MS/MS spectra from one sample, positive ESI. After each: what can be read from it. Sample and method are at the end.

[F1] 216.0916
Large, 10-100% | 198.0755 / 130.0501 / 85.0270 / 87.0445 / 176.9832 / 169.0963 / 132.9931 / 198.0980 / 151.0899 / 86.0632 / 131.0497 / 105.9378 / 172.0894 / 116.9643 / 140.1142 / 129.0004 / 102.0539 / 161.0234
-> Unassigned. RT = 1.5 min

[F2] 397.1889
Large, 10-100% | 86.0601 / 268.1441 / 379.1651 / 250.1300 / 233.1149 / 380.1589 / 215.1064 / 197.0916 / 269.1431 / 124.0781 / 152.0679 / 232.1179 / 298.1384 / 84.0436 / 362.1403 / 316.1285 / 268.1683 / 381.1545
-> Losses from the precursor: NH3 to 380.1589, C5H7NO3 to 268.1441. By mass alone: 86.0601 C4H8NO+. RT = 1.6 min

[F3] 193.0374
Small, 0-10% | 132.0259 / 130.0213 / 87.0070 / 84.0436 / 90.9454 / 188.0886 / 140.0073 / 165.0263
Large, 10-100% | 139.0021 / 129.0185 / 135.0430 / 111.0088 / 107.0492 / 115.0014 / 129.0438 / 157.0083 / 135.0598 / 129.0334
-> Tentatively Citric acid, O=C(O)CC(O)(CC(=O)O)C(=O)O (C6H8O7, [M+H]+). A better scan would help confirm this. Confidence 0.53. RT = 1.6 min.
Ranked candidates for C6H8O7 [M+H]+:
  Citric acid, O=C(O)CC(O)(CC(=O)O)C(=O)O, p=53%
  other, p=47%
Assigned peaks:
  m/z 87.0070 C3H3O3+
  m/z 111.0088 C5H3O3+ (loss of CH6O4)
  m/z 115.0014 C4H3O4+ (loss of C2H6O3)
  m/z 129.0185 C5H5O4+ (loss of CH2O2 + H2O)

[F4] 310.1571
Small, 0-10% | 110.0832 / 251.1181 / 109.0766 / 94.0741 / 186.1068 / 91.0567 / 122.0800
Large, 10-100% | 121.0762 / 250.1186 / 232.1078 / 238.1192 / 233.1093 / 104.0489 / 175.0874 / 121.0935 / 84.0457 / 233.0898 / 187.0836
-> Losses from the precursor: C6H6 to 232.1078. By mass alone: 84.0457 C4H6NO+. RT = 1.7 min

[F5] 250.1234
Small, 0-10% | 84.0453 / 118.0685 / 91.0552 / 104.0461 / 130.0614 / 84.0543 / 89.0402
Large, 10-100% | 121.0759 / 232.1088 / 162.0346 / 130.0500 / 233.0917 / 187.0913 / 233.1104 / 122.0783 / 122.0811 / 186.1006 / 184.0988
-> Tentative composition C12H16N3O3+. Confidence 0.79. RT = 1.7 min.
Ranked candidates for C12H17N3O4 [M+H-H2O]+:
  Agaritine, NC(CCC(=O)NNc1ccc(CO)cc1)C(=O)O, p=30%
  other, p=70%
Assigned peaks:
  m/z 84.0453 C4H6NO+
  m/z 84.0543 C3H6N3+
  m/z 89.0402 C7H5+
  m/z 91.0552 C7H7+
  m/z 121.0759 C7H9N2+
  m/z 130.0500 C5H8NO3+
  m/z 130.0614 C4H8N3O2+
  m/z 184.0988 C9H14NO3+ (loss of C3H2N2)
  m/z 232.1088 C12H14N3O2+ (loss of H2O)
  m/z 233.0917 C12H13N2O3+ (loss of NH3)

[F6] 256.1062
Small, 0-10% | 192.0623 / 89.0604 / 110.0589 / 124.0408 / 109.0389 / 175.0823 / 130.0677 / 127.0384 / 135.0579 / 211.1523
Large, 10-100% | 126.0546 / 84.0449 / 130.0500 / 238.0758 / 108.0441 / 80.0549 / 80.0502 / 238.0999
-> Tentative composition C9H14N5O4+. Confidence 0.59. RT = 1.8 min.
Assigned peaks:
  m/z 80.0502 C5H6N+
  m/z 84.0449 C4H6NO+
  m/z 89.0604 C4H9O2+
  m/z 108.0441 C6H6NO+
  m/z 109.0389 C5H5N2O+
  m/z 124.0408 C6H6NO2+
  m/z 126.0546 C6H8NO2+
  m/z 127.0384 C6H7O3+
  m/z 130.0500 C5H8NO3+
  m/z 175.0823 C5H11N4O3+ (loss of C4H3NO)

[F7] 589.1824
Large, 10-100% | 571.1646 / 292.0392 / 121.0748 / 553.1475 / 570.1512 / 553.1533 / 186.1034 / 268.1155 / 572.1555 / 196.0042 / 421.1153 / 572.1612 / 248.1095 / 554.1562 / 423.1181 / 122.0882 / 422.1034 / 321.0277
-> Losses from the precursor: NH3 to 572.1555, H2O to 571.1646, 2 H2O to 553.1533. RT = 1.8 min

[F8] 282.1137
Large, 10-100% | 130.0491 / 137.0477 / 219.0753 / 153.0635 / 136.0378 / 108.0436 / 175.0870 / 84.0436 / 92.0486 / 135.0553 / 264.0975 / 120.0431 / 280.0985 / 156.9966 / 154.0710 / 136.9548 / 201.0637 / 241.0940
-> Candidate ion formulas, none certain: C10H21NO6P+ (score 0.30, explains 80%); C12H16N3O5+ (score 0.19, explains 87%). RT = 1.9 min

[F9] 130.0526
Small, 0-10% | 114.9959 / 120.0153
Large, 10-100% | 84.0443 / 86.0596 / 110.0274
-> Tentative composition C5H8NO3+. A better scan would help confirm this. Confidence 0.53. RT = 1.9 min.
Assigned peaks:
  m/z 84.0443 C4H6NO+ (loss of CH2O2)
  m/z 86.0596 C4H8NO+ (loss of CO2)

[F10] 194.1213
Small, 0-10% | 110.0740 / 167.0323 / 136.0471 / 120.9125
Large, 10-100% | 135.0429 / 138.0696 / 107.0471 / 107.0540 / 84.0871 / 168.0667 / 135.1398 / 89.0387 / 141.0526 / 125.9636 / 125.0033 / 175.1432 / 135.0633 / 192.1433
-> Tentative composition C11H16NO2+. A better scan would help confirm this. Some main peaks are unassigned, so the spectrum may be mixed. RT = 1.9 min

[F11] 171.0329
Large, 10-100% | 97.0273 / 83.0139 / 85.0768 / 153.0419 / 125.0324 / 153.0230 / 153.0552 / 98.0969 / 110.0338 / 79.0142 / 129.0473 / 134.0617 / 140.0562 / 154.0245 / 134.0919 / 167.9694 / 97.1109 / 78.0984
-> Not annotated. RT = 2.1 min

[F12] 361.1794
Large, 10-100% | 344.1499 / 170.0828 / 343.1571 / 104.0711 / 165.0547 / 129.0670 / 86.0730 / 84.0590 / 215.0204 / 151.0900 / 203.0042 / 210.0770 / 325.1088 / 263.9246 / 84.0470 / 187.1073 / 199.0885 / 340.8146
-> Losses from the precursor: NH3 to 344.1499. By mass alone: 104.0711 C4H10NO2+. RT = 2.3 min

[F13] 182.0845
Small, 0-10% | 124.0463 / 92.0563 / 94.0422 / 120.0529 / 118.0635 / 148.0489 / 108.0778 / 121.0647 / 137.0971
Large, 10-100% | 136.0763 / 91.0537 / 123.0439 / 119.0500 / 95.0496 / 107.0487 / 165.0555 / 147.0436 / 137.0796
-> [M+H]+ of C9H11NO3, probably Tyrosine, NC(Cc1ccc(O)cc1)C(=O)O. Class: Carboxylic acids and derivatives. Confidence 0.90. RT = 2.3 min.
Ranked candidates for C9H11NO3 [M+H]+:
  Tyrosine, NC(Cc1ccc(O)cc1)C(=O)O, p=90%
  other, p=10%
Assigned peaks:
  m/z 91.0537 C7H7+ benzyl/tropylium
  m/z 95.0496 C6H7O+ from *c1ccc(O)cc1
  m/z 107.0487 C7H7O+ hydroxybenzyl
  m/z 119.0500 C8H7O+ (loss of CH5NO2)
  m/z 123.0439 C7H7O2+ (loss of C2H5NO)
  m/z 136.0763 C8H10NO+ tyrosine immonium
  m/z 147.0436 C9H7O2+ (loss of H2O + NH3)
  m/z 165.0555 C9H9O3+ (loss of NH3)

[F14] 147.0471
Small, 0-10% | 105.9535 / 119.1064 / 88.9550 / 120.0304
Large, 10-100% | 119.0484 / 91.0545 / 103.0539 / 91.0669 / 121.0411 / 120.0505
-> Tentative composition C9H7O2+. A better scan would help confirm this. Confidence 0.87. RT = 2.4 min.
Assigned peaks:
  m/z 91.0545 C7H7+ (loss of C2O2)
  m/z 103.0539 C8H7+ (loss of CO2)
  m/z 119.0484 C8H7O+ (loss of CO)

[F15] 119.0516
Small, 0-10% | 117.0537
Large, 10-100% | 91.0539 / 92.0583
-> Ion C8H7O+, likely [M+H]+ of C8H6O; structure open. A better scan would help confirm this. Confidence 0.77. RT = 2.4 min.
Ranked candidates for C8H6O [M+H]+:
  Benzofuran, c1ccc2occc2c1, p=25%
  other, p=75%
Assigned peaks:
  m/z 91.0539 C7H7+ (loss of CO)
